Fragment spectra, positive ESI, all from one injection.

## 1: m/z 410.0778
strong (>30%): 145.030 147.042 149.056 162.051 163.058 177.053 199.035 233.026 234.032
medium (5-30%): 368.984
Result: Tentative composition C16H18NaO11+. The selected precursor is its M+1 isotope peak. RT 1.4 min.

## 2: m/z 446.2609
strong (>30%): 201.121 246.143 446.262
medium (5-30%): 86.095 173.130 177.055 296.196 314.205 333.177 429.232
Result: Tentative composition C19H36N5O7+. This spectrum alone may not be enough to confirm it. RT 1.6 min.
Fragment ions: 446.262 C19H36N5O7+ (precursor); 429.232 C19H33N4O7+ (loss of NH3); 296.196 C15H26N3O3+ (loss of C4H10N2O4); 246.143 C10H20N3O4+; 177.055 C10H9O3+; 173.130 C13H17+; 86.095 C5H12N+

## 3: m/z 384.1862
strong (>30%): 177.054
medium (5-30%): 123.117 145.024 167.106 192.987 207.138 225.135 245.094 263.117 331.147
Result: Low-mass fragments fit 123.117 C9H15+. No formula scored well. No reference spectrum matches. RT 1.7 min.

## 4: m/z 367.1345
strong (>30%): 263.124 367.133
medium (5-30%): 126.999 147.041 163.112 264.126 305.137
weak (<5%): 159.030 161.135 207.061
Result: Tentative composition C16H24NaO8+. This scan alone may not settle the call. RT 1.8 min.
Fragment ions: 367.133 C16H24NaO8+ (precursor); 305.137 C15H22NaO5+ (loss of CH2O3); 207.061 C9H12NaO4+ (loss of C7H12O4); 163.112 C11H15O+; 147.041 C7H8NaO2+; 126.999 C3H4NaO4+

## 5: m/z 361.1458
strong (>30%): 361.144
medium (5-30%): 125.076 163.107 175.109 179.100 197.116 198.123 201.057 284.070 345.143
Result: The ion is C14H26NaO9+. Another ion of the same compound would help confirm this. RT 1.9 min.

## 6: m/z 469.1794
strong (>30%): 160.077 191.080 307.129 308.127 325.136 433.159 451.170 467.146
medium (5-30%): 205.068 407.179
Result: Mass differences fit H2O to 451.170, 2 H2O to 433.159. No formula scored well. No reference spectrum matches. RT 2.3 min.

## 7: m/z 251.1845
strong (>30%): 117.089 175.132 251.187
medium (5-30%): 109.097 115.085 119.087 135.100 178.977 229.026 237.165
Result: Ion C12H27O5+, likely [M+H]+ of C12H26O5; structure open. This scan alone may not settle the call. RT 2.3 min.
Candidates for C12H26O5 [M+H]+, with the chance of each: 13% Tetrapropylene glycol, CC(O)COC(C)COC(C)COC(C)CO; 3% CC(O)COC(C)COCC(C)OCC(C)O; 84% none of these
Fragment ions: 251.187 C12H27O5+ (precursor); 175.132 C9H19O3+ (loss of C3H8O2); 135.100 C6H15O3+ (loss of C6H12O2); 119.087 C9H11+ (loss of C3H16O5); 117.089 C6H13O2+ (loss of C6H14O3)

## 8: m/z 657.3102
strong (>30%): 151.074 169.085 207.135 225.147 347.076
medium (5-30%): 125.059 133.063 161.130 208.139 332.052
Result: Tentative composition C32H49O14+. RT 2.6 min.
Fragment ions: 347.076 C17H15O8+; 225.147 C13H21O3+; 169.085 C9H13O3+; 161.130 C12H17+; 151.074 C9H11O2+; 133.063 C9H9O+; 125.059 C7H9O2+

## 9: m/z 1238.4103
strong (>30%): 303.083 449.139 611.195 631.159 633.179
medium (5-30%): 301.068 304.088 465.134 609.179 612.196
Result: The ion is C56H72NO30+. Another ion of the same compound would help confirm this. Some main peaks are unassigned, so the spectrum may be mixed. RT 2.8 min.

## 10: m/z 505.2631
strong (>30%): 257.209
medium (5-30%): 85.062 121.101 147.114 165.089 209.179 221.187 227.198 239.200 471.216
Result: Tentative composition C24H41O11+. This scan alone may not settle the call. RT 3.0 min.
Fragment ions: 471.216 C23H35O10+ (loss of CH6O); 257.209 C15H29O3+; 239.200 C15H27O2+; 227.198 C14H27O2+; 221.187 C15H25O+; 165.089 C10H13O2+; 121.101 C9H13+

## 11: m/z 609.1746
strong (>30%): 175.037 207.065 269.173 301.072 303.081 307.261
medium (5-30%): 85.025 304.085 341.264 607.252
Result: The ion is C28H33O15+. This scan alone may not settle the call. RT 3.4 min.
Fragment ions: 301.072 C16H13O6+; 269.173 C15H25O4+; 207.065 C11H11O4+; 175.037 C10H7O3+

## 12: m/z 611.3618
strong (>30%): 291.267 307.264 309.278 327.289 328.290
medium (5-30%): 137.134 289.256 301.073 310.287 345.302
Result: No formula scored well. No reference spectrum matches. RT 3.4 min.

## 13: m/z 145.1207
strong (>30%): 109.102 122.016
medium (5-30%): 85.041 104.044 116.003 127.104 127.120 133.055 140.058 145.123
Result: Ion C8H17O2+, likely [M+H]+ of C8H16O2; structure open. This scan alone may not settle the call. RT 3.7 min.
Fragment ions: 145.123 C8H17O2+ (precursor); 109.102 C8H13+ (loss of 2 H2O)

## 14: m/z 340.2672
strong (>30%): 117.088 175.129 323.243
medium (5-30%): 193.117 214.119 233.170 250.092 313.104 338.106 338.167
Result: The ion is C16H38NO6+. This scan alone may not settle the call. Some main peaks are unassigned, so the spectrum may be mixed. RT 3.8 min.

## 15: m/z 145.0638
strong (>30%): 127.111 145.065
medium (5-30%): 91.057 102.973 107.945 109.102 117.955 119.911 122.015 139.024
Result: The ion is C10H9O+. This scan alone may not settle the call. RT 4.2 min.

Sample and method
Sample origin: Citrus sinensis
Acquired on: maXis 4G
Extract: ethanol (100%)
Material: leaf
Project: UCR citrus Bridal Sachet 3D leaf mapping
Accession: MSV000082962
